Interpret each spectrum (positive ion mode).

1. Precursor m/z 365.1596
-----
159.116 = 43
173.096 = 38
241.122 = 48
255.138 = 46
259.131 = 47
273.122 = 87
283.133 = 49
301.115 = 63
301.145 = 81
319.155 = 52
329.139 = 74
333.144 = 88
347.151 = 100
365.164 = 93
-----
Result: Ion C19H25O7+, likely [M+H]+ of C19H24O7; structure open. tR 5.1 min.
Fragment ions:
- m/z 159.116 C12H15+
- m/z 173.096 C12H13O+
- m/z 241.122 C16H17O2+
- m/z 255.138 C17H19O2+
- m/z 283.133 C18H19O3+ (CH6O4 lost)
- m/z 329.139 C19H21O5+ (2 H2O lost)

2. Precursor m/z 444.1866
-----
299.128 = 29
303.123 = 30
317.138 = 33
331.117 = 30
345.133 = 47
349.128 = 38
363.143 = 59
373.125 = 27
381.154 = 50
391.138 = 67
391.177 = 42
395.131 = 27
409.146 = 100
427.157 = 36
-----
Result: Ion C20H30NO10+, likely [M+NH4]+ of C20H26O10; structure open. tR 5.1 min.
Fragment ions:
- m/z 299.128 C18H19O4+
- m/z 303.123 C17H19O5+
- m/z 317.138 C18H21O5+
- m/z 331.117 C18H19O6+
- m/z 345.133 C19H21O6+ (CH9NO4 lost)
- m/z 349.128 C18H21O7+ (C2H9NO3 lost)
- m/z 363.143 C19H23O7+ (CH7NO3 lost)
- m/z 381.154 C19H25O8+ (CH5NO2 lost)
- m/z 391.138 C20H23O8+ (2 H2O + NH3 lost)

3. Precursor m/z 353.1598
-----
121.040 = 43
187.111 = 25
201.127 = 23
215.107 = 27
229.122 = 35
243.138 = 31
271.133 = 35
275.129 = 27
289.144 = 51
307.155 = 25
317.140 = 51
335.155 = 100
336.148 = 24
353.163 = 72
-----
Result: Mass differences fit CH2O2 to 307.155, CH2O2 + H2O to 289.144. tR 5.1 min.

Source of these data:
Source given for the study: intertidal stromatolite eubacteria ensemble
Acquired on: Q Exactive
Study design: Dissolved organic matter in water from an intertidal stromatolite barrage pool was profiled at ten flagged sites over two days. The data pair with extracts of stromatolite substrate cores from the same site. Site S9 is marine water.
Setting: marine water
Site: S9
Method: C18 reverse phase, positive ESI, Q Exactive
Extract: methanol (100%)
Material: pool water (dissolved organic matter)
Study: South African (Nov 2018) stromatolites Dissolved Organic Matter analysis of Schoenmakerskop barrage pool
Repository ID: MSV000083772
